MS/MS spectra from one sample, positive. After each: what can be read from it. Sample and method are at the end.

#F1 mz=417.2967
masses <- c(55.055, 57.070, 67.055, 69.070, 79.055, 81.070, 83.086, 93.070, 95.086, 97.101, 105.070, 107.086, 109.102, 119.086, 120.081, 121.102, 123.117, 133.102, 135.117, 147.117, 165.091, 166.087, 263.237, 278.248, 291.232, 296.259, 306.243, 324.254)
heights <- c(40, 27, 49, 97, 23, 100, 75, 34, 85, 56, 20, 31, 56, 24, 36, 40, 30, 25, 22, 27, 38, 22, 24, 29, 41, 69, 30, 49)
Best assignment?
Candidate ion formulas, none certain: C21H41N2O6+, score 0.72. If right, neutral C21H40N2O6, [M+H]+. Assuming C21H41N2O6+: fragments: 324.254 C19H34NO3+, 306.243 C19H32NO2+, 296.259 C18H34NO2+, 291.232 C19H31O2+, 278.248 C18H32NO+, 263.237 C18H31O+, 166.087 C9H12NO2+, 165.091 C10H13O2+, 147.117 C11H15+, 135.117 C10H15+, 133.102 C10H13+, 123.117 C9H15+, 121.102 C9H13+, 120.081 C8H10N+, 119.086 C9H11+, 109.102 C8H13+, 107.086 C8H11+, 105.070 C8H9+, 97.101 C7H13+, 95.086 C7H11+, 93.070 C7H9+, 83.086 C6H11+, 81.070 C6H9+, 79.055 C6H7+, 69.070 C5H9+, 67.055 C5H7+, 57.070 C4H9+, 55.055 C4H7+. RT = 5.8 min

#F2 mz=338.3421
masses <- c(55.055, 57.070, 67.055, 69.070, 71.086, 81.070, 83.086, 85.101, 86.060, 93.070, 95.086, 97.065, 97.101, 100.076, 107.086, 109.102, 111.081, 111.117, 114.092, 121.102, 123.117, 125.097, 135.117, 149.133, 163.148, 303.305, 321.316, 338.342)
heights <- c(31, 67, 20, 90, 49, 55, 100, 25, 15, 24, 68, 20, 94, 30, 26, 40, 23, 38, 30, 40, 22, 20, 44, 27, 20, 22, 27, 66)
annotation <- c("C4H7+", "C4H9+", "C5H7+", "C5H9+", "C5H11+", "C6H9+", "C6H11+", "C6H13+", "C4H8NO+", "C7H9+", "C7H11+", "C6H9O+", "C7H13+", "C5H10NO+", "C8H11+", "C8H13+", "C7H11O+", "C8H15+", "C6H12NO+", "C9H13+", "C9H15+", "C8H13O+", "C10H15+", "C11H17+", "C12H19+", "C22H39+ (H2O + NH3 lost)", "C22H41O+ (NH3 lost)", "precursor")
Annotation?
Likely formula C22H43NO ([M+H]+, ion C22H44NO+). Likely class: Fatty Acyls. RT = 6.1 min

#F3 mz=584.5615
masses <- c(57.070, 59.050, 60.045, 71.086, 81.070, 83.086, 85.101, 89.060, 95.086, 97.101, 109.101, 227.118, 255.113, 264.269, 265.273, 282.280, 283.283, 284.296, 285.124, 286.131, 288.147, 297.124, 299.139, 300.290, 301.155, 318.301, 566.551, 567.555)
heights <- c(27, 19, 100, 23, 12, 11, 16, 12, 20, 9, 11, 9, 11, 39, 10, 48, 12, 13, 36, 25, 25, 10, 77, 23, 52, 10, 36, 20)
annotation <- c("C4H9+", "C3H7O+", "C2H6NO+", "C5H11+", "C6H9+", "C6H11+", "C6H13+", NA, "C7H11+", "C7H13+", "C8H13+", NA, NA, "C18H34N+", NA, "C18H36NO+", NA, "C18H38NO+", NA, NA, NA, NA, NA, "C18H38NO2+", NA, "C18H40NO3+", "C36H72NO3+ (H2O lost)", NA)
Identity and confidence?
Likely formula C36H73NO4 ([M+H]+, ion C36H74NO4+). RT = 6.0 min

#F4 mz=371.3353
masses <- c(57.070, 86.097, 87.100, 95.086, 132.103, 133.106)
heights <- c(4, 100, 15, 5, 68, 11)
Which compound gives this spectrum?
Fragments with one fitting formula: 132.103 C6H14NO2+, 86.097 C5H12N+. Possible markers: 86.097 (leucine or isoleucine immonium). RT = 5.7 min

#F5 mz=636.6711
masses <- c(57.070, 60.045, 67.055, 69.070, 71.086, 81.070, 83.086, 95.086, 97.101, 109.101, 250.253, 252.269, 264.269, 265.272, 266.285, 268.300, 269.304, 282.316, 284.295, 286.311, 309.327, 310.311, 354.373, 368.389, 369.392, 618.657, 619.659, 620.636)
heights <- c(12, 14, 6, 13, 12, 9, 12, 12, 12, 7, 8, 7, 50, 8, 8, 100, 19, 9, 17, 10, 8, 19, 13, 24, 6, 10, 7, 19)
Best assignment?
Fragments with one fitting formula: 109.101 C8H13+, 97.101 C7H13+, 95.086 C7H11+, 83.086 C6H11+, 81.070 C6H9+, 71.086 C5H11+, 69.070 C5H9+, 67.055 C5H7+, 60.045 C2H6NO+, 57.070 C4H9+. RT = 6.3 min

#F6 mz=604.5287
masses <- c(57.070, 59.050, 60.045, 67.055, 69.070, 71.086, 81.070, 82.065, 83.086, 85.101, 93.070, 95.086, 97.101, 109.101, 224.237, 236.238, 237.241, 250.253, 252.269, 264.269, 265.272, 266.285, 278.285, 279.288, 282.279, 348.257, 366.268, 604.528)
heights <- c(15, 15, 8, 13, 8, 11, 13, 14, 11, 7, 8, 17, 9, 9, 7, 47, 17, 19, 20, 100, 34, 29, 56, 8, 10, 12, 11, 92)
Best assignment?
Fragments with one fitting formula: 109.101 C8H13+, 97.101 C7H13+, 95.086 C7H11+, 93.070 C7H9+, 85.101 C6H13+, 83.086 C6H11+, 82.065 C5H8N+, 81.070 C6H9+, 71.086 C5H11+, 69.070 C5H9+, 67.055 C5H7+, 60.045 C2H6NO+, 59.050 C3H7O+, 57.070 C4H9+. Candidate ion formulas, none certain: C38H70NO4+, score 0.30. RT = 6.5 min

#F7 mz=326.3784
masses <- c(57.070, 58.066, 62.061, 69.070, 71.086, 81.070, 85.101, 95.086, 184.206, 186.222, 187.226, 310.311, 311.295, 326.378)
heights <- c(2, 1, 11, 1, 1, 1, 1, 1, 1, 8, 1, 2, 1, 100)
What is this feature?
Composition C22H48N+; not identified further. RT = 5.8 min

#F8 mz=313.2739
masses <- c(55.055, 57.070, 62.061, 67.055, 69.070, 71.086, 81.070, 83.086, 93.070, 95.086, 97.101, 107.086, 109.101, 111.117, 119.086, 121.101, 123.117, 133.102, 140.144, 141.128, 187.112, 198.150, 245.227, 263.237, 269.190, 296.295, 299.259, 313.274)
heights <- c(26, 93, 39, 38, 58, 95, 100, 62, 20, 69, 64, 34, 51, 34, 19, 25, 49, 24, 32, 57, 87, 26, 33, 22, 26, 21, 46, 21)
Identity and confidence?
Fragments with one fitting formula: 141.128 C9H17O+, 123.117 C9H15+, 111.117 C8H15+, 109.101 C8H13+, 107.086 C8H11+, 97.101 C7H13+, 95.086 C7H11+, 93.070 C7H9+, 83.086 C6H11+, 81.070 C6H9+, 71.086 C5H11+, 69.070 C5H9+, 67.055 C5H7+, 62.061 C2H8NO+, 57.070 C4H9+, 55.055 C4H7+. RT = 5.7 min

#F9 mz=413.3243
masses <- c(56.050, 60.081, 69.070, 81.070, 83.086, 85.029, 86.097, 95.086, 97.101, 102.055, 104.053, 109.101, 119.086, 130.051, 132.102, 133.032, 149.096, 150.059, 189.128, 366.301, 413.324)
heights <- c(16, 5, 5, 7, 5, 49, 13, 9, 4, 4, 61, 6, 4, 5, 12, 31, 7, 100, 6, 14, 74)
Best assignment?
Fragments with one fitting formula: 149.096 C10H13O+, 132.102 C6H14NO2+, 109.101 C8H13+, 95.086 C7H11+, 86.097 C5H12N+, 85.029 C4H5O2+, 81.070 C6H9+, 69.070 C5H9+, 56.050 C3H6N+. Possible markers: 85.029 (the acylcarnitine marker). RT = 5.7 min

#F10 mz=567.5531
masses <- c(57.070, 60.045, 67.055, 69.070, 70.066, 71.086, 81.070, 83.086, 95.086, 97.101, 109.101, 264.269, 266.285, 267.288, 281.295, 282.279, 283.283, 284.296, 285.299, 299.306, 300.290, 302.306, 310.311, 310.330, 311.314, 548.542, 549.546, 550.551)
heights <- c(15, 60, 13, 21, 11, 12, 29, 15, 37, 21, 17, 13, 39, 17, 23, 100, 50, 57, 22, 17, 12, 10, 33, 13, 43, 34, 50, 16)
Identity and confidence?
Likely the lipid Cer 36:1;O2 (C36H71NO3, [M+H]+). The selected precursor is its M+1 isotope peak. RT = 6.2 min

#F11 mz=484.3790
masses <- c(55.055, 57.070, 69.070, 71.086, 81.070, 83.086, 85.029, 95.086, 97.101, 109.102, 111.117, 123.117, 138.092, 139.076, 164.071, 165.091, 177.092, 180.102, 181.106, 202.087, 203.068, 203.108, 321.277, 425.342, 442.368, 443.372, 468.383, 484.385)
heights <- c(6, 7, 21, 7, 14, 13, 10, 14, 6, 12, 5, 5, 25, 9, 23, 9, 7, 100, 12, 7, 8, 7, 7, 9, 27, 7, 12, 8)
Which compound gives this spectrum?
Losses from the precursor: C2H2O to 442.368. Candidate ion formulas, none certain: C31H50NO3+, score 0.87. Assuming C31H50NO3+: fragments: 442.368 C29H48NO2+, 425.342 C29H45O2+, 203.108 C13H15O2+, 202.087 C12H12NO2+, 180.102 C10H14NO2+, 177.092 C11H13O2+, 165.091 C10H13O2+, 164.071 C9H10NO2+, 139.076 C8H11O2+, 138.092 C8H12NO+, 123.117 C9H15+, 111.117 C8H15+, 109.102 C8H13+, 97.101 C7H13+, 95.086 C7H11+, 85.029 C4H5O2+, 83.086 C6H11+, 81.070 C6H9+, 71.086 C5H11+, 69.070 C5H9+, 57.070 C4H9+, 55.055 C4H7+. RT = 5.9 min

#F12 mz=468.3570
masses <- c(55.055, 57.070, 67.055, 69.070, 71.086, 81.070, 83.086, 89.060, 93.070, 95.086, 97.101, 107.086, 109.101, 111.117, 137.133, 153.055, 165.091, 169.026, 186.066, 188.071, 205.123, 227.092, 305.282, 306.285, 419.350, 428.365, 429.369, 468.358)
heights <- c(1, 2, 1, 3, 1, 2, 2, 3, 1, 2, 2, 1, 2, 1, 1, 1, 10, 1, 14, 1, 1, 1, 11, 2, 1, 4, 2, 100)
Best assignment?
Fragments with one fitting formula: 109.101 C8H13+, 107.086 C8H11+, 97.101 C7H13+, 95.086 C7H11+, 93.070 C7H9+, 89.060 C4H9O2+, 83.086 C6H11+, 81.070 C6H9+, 71.086 C5H11+, 69.070 C5H9+, 57.070 C4H9+. Possible markers: 89.060 (polyethylene glycol unit). RT = 5.9 min

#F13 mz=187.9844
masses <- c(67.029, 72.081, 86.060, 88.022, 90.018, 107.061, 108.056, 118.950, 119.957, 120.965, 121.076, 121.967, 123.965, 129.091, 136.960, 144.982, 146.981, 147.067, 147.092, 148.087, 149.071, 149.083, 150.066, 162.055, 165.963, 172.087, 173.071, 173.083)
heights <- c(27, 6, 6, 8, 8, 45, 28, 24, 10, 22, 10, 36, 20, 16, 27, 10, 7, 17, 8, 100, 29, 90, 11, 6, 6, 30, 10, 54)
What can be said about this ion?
Fragments with one fitting formula: 67.029 C3H3N2+. RT = 6.4 min

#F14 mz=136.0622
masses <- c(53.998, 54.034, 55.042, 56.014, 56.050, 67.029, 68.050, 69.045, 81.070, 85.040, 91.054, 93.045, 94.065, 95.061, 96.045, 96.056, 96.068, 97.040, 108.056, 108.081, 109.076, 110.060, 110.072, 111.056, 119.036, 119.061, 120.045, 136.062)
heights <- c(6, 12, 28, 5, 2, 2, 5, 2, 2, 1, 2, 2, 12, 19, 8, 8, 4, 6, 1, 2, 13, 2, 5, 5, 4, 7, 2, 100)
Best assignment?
Ion formula probably C5H6N5+. RT = 6.2 min

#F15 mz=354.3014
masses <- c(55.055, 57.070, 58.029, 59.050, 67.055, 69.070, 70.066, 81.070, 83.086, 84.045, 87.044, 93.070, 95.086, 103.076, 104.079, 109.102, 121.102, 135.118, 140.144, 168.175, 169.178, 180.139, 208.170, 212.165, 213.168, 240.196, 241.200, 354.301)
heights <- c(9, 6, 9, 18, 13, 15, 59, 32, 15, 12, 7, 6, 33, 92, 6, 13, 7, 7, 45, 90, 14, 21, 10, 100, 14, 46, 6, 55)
annotation <- c("C4H7+", "C4H9+", "C2H4NO+", "C3H7O+", "C5H7+", "C5H9+", "C4H8N+", "C6H9+", "C6H11+", "C4H6NO+", "C4H7O2+", "C7H9+", "C7H11+", "C5H11O2+", NA, "C8H13+", "C9H13+", "C10H15+", "C9H18N+", "C11H22N+", NA, "C11H18NO+", "C13H22NO+", "C12H22NO2+", NA, "C14H26NO2+", NA, "precursor")
Identity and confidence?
Composition C21H40NO3+; not identified further. A better scan would help confirm this. RT = 6.1 min

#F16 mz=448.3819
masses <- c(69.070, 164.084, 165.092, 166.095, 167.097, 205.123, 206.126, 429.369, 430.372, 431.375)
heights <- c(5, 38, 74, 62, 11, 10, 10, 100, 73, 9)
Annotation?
Losses from the precursor: H2O to 430.372. Fragments with one fitting formula: 165.092 C10H13O2+. RT = 5.9 min

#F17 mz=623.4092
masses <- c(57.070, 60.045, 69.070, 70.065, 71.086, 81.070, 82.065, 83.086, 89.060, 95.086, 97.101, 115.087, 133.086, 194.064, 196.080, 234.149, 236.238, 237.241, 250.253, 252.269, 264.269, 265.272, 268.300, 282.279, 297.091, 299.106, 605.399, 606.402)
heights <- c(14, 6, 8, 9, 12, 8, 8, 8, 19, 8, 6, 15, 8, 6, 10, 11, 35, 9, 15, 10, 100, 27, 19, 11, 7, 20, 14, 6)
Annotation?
Losses from the precursor: H2O to 605.399. Fragments with one fitting formula: 133.086 C6H13O3+, 115.087 C5H11N2O+, 97.101 C7H13+, 95.086 C7H11+, 89.060 C4H9O2+, 83.086 C6H11+, 82.065 C5H8N+, 81.070 C6H9+, 71.086 C5H11+, 70.065 C4H8N+, 69.070 C5H9+, 60.045 C2H6NO+, 57.070 C4H9+. Possible markers: 89.060 (polyethylene glycol unit). Candidate ion formulas, none certain: C34H59N2O6S+, score 0.15. RT = 5.8 min

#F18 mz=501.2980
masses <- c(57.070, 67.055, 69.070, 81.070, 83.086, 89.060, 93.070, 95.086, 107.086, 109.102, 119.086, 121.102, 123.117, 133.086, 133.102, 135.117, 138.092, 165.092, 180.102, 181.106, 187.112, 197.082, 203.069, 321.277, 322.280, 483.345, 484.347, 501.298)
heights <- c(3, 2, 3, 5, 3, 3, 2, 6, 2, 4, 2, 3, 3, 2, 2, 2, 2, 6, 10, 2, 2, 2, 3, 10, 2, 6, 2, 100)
annotation <- c("C4H9+", "C5H7+", "C5H9+", "C6H9+", "C6H11+", NA, "C7H9+", "C7H11+", "C8H11+", "C8H13+", "C9H11+", "C9H13+", "C9H15+", NA, "C10H13+", "C10H15+", NA, "C10H13O2+", NA, NA, "C13H15O+", "C10H13O4+", NA, "C19H38NaO2+", NA, NA, NA, "precursor")
Annotation?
Ion formula probably C24H47NaO7P+. This ion alone may not settle the call. RT = 5.6 min

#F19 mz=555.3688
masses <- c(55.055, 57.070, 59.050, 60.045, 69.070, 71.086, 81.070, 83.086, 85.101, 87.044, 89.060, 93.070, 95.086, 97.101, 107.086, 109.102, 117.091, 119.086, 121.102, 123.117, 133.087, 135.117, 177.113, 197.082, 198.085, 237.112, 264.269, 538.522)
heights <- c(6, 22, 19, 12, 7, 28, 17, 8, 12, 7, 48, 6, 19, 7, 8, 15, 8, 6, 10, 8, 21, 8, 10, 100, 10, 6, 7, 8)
annotation <- c("C4H7+", "C4H9+", "C3H7O+", NA, "C5H9+", "C5H11+", "C6H9+", "C6H11+", "C6H13+", "C4H7O2+", NA, "C7H9+", "C7H11+", "C7H13+", "C8H11+", "C8H13+", "C6H13O2+", "C9H11+", "C9H13+", "C9H15+", NA, "C10H15+", NA, "C10H13O4+", NA, "C13H17O4+", NA, NA)
What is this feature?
Ion formula probably C34H51O6+. This ion alone may not settle the call. RT = 5.8 min

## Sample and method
Organism or sample type: Mus musculus
Acquired on: Q-Exactive
Preparation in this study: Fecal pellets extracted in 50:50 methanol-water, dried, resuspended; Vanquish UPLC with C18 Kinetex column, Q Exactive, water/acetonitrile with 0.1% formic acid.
This injection: material: feces
Title: assorted dataset
Tags: hypoxia atherosclerosis sleep apnea
Repository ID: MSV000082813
